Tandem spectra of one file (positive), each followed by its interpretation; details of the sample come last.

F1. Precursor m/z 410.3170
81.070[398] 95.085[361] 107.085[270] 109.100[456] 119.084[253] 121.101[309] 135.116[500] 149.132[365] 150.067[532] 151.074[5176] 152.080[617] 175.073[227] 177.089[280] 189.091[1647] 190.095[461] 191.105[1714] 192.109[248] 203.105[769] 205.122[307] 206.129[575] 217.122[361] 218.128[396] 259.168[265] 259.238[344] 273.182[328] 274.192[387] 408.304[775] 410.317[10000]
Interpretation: By mass alone: 149.132 C11H17+, 135.116 C10H15+, 121.101 C9H13+, 109.100 C8H13+, 107.085 C8H11+, 95.085 C7H11+, 81.070 C6H9+. Candidate ion formulas, none certain: C24H45NO2P+ 0.09. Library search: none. RT 509 s.

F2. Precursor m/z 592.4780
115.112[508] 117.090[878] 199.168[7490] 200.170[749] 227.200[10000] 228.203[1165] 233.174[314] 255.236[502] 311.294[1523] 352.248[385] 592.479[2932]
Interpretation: Ion formula probably C32H66NO8+. Another ion of the same compound would help confirm this. Confidence 0.71. RT 521 s.
Assigned peaks: 115.112: C7H15O+; 117.090: C6H13O2+; 199.168: C12H23O2+; 227.200: C14H27O2+; 311.294: C20H39O2+; 592.479: C32H66NO8+ (precursor)

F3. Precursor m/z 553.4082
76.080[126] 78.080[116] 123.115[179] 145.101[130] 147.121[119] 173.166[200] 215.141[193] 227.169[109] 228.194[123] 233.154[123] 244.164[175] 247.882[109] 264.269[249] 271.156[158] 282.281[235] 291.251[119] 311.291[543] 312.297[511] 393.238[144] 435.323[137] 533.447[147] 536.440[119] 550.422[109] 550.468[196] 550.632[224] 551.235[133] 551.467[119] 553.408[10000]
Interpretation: No formula scored well. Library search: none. RT 524 s.

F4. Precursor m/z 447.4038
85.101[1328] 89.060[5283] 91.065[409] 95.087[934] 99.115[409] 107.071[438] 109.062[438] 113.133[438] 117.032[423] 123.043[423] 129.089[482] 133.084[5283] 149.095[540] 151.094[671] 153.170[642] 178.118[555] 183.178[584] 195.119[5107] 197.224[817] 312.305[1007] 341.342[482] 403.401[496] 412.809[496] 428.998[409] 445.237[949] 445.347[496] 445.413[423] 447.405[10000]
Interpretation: Likely formula C26H54O5 ([M+H]+, ion C26H55O5+). RT 511 s.

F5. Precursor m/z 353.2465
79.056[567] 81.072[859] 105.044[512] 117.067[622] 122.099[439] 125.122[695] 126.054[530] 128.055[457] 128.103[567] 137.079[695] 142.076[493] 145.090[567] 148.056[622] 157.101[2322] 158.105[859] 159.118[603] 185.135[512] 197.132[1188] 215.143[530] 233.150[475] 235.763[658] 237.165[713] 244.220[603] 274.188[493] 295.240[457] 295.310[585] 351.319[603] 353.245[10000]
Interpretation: Ion formula probably C24H33O2+. RT 515 s.

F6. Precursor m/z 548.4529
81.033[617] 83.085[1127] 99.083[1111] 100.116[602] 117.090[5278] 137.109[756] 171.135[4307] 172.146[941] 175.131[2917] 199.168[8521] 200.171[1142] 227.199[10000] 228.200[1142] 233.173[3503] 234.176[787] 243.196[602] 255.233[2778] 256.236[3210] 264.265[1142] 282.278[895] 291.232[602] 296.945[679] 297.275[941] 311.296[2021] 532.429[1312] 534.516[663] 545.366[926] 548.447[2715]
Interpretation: Ion formula probably C30H62NO7+. This scan alone may not settle the call. Confidence 0.81. RT 526 s.
Assigned peaks: 81.033: C5H5O+; 83.085: C6H11+; 117.090: C6H13O2+; 175.131: C9H19O3+; 199.168: C12H23O2+; 227.199: C14H27O2+; 233.173: C12H25O4+; 282.278: C18H36NO+; 291.232: C19H31O2+; 548.447: C30H62NO7+ (precursor)

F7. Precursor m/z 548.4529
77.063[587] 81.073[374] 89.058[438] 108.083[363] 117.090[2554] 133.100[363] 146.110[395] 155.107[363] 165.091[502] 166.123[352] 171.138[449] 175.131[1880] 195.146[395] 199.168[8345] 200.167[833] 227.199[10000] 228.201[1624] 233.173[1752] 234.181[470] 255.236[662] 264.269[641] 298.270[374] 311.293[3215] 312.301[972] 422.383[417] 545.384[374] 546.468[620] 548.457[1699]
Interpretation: Ion formula probably C30H62NO7+. This scan alone may not settle the call. Confidence 0.80. RT 525 s.
Assigned peaks: 117.090: C6H13O2+; 165.091: C10H13O2+; 175.131: C9H19O3+; 199.168: C12H23O2+; 227.199: C14H27O2+; 233.173: C12H25O4+; 311.293: C20H39O2+

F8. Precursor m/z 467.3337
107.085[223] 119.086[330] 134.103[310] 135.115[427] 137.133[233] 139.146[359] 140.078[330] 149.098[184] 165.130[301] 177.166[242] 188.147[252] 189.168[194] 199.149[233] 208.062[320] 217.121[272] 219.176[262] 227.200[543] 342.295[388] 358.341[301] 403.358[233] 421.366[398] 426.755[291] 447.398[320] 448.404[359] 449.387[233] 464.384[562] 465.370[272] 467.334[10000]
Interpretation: Ion formula probably C27H47O6+. This scan alone may not settle the call. RT 510 s.

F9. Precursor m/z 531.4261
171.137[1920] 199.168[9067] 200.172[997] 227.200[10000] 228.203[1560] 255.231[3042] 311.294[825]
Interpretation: Ion formula probably C30H59O7+. Confidence 0.59. RT 526 s.
Assigned peaks: 171.137: C10H19O2+; 199.168: C12H23O2+; 227.200: C14H27O2+; 255.231: C16H31O2+; 311.294: C20H39O2+
Ranked candidates for C30H58O7 [M+H]+: 48% CCCCCCCCCCCC(=O)OCCOCCOCCOCCOC(=O)CCCCCCCCC; 52% something else

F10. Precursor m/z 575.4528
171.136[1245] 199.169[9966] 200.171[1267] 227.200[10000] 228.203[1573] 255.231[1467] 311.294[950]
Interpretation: [M+H]+ of C32H62O8; probably CCCCCCCCCCCC(=O)OCCOCCOCCOCCOCCOC(=O)CCCCCCCCC or a near isomer. Class: Glycerolipids. Confidence 0.71. RT 522 s.
Assigned peaks: 171.136: C10H19O2+; 199.169: C12H23O2+; 227.200: C14H27O2+; 255.231: C16H31O2+; 311.294: C20H39O2+
Ranked candidates for C32H62O8 [M+H]+: 71% CCCCCCCCCCCC(=O)OCCOCCOCCOCCOCCOC(=O)CCCCCCCCC; 29% something else

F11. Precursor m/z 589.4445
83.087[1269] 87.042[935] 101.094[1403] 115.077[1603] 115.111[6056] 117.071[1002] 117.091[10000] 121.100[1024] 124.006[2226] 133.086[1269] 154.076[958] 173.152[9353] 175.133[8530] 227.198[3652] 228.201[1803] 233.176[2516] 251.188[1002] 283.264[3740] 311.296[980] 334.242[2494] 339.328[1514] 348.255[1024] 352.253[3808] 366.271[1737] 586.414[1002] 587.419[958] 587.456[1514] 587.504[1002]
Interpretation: Ion formula probably C36H61O6+. This scan alone may not settle the call. RT 517 s.

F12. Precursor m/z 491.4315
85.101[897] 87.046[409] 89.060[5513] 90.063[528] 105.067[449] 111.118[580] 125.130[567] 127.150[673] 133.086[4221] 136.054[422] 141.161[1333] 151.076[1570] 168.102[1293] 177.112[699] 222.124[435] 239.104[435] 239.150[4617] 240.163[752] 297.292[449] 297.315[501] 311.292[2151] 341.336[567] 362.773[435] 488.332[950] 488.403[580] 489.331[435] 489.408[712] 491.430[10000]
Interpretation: Ion formula C28H59O6+; adduct and structure open. This scan alone may not settle the call. RT 510 s.

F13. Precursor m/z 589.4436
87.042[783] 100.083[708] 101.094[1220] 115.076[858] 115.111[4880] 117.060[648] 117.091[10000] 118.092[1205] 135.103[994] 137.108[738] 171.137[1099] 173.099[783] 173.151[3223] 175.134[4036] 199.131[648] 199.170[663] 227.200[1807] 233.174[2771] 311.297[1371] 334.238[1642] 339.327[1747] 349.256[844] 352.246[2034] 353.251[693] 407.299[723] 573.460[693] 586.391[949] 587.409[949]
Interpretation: Ion formula probably C36H61O6+. This scan alone may not settle the call. Confidence 0.79. RT 517 s.
Assigned peaks: 115.111: C7H15O+; 117.091: C6H13O2+; 171.137: C10H19O2+; 199.131: C11H19O3+; 227.200: C14H27O2+; 233.174: C12H25O4+; 349.256: C18H37O6+

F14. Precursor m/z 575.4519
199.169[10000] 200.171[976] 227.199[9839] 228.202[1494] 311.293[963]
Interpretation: [M+H]+ of C32H62O8; probably CCCCCCCCCCCC(=O)OCCOCCOCCOCCOCCOC(=O)CCCCCCCCC or a near isomer. Class: Glycerolipids. Confidence 0.71. RT 521 s.
Assigned peaks: 199.169: C12H23O2+; 227.199: C14H27O2+; 311.293: C20H39O2+
Ranked candidates for C32H62O8 [M+H]+: 71% CCCCCCCCCCCC(=O)OCCOCCOCCOCCOCCOC(=O)CCCCCCCCC; 29% something else

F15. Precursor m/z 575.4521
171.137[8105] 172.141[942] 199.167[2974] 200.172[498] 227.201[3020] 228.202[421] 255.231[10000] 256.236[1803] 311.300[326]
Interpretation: Ion formula C32H63O8+; adduct and structure open. This scan alone may not settle the call. Confidence 0.92. RT 523 s.
Assigned peaks: 171.137: C10H19O2+; 227.201: C14H27O2+; 255.231: C16H31O2+
Ranked candidates for C32H62O8 [M+H]+: 10% CCCCCCCCCCCC(=O)OCCOCCOCCOCCOCCOC(=O)CCCCCCCCC; 90% something else

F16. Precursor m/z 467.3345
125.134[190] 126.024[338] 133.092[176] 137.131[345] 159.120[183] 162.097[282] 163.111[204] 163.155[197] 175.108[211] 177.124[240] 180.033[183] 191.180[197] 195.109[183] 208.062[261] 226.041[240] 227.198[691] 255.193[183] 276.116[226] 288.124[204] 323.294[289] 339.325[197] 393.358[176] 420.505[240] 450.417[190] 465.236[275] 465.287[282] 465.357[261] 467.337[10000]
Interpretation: Ion formula probably C27H47O6+. This scan alone may not settle the call. RT 509 s.

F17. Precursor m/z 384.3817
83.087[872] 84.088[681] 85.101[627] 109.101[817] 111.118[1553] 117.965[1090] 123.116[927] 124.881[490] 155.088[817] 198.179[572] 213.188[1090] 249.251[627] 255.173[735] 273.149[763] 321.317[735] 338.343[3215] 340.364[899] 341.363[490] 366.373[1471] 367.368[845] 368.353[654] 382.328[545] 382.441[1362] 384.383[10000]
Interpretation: Ion formula C24H50NO2+; adduct and structure open. This scan alone may not settle the call. RT 517 s.

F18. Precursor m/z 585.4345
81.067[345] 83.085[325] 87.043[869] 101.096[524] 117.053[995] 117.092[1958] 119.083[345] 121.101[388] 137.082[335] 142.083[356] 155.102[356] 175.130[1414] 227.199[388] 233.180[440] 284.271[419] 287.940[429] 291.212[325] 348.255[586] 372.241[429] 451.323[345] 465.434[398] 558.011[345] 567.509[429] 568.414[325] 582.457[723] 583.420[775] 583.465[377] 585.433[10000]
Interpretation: Ion formula probably C33H61O8+. This scan alone may not settle the call. RT 524 s.

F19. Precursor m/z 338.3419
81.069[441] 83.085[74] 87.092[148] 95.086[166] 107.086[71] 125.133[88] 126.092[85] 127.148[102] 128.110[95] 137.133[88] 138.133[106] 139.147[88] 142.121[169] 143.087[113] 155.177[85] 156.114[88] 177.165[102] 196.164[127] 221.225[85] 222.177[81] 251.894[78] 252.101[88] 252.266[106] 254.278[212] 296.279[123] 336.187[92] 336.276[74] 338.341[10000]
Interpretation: Ion formula probably C22H44NO+. RT 520 s.

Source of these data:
Source: Homo sapiens
Mass spectrometer: maXis
Study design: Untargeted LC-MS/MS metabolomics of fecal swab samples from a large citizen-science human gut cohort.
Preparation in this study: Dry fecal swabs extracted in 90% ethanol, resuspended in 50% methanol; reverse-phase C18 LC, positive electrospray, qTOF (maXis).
Clinical group: unhealthy (not otherwise specified)
Extract: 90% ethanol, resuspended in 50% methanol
Material: feces
Project: AmericanGut3K dataset
Tags: Fecal
Accession: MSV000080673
